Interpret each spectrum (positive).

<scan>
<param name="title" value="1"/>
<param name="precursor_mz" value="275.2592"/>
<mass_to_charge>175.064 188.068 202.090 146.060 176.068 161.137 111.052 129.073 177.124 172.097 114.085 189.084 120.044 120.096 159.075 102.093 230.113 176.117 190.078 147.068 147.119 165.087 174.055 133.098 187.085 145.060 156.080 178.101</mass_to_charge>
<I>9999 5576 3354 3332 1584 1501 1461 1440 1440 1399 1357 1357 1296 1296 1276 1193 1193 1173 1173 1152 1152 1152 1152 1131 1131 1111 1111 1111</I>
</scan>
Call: Formula: undetermined. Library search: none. RT 474 s.

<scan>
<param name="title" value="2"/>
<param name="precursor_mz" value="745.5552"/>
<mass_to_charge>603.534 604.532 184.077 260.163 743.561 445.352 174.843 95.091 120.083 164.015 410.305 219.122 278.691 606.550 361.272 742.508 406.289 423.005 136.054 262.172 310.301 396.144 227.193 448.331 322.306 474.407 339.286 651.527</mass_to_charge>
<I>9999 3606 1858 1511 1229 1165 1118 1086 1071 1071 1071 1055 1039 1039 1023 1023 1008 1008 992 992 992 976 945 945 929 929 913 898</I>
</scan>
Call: Precursor loses C2H8NO4P to 604.532. Formula: undetermined. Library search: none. RT 618 s.

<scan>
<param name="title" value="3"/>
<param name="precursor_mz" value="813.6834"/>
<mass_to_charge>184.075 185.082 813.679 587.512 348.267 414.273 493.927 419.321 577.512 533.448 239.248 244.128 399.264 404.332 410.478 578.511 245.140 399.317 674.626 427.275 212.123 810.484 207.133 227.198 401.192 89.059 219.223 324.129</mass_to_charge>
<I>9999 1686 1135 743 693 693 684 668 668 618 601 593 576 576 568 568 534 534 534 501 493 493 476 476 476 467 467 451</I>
<assignment>"C12H10NO+" "" "C47H94N2O6P+ precursor" "C35H72O4P+" "" "" "" "" "" "" "C15H31N2+" "" "" "C29H42N+" "" "" "" "" "" "" "" "" "" "" "" "" "" ""</assignment>
</scan>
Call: Probably SM 42:2;O2, C47H93N2O6P, as [M+H]+. RT 572 s.

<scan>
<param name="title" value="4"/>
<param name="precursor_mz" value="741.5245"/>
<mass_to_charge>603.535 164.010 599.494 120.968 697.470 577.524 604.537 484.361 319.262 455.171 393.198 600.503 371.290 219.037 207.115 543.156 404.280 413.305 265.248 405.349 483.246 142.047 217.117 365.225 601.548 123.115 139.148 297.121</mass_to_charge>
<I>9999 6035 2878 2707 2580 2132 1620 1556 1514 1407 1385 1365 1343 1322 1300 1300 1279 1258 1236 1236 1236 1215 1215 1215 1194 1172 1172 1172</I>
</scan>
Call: Precursor loses C2H8NO4P to 600.503. By mass alone: 139.148 C10H19+. Formula: undetermined. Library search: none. RT 532 s.

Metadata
Species: Pseudomonas aeruginosa
MS platform: maXis
Treatment: no bicarbonate (control)
Strain: PAO1
Project: Bicarbonate and Pseudomonas 3D
MassIVE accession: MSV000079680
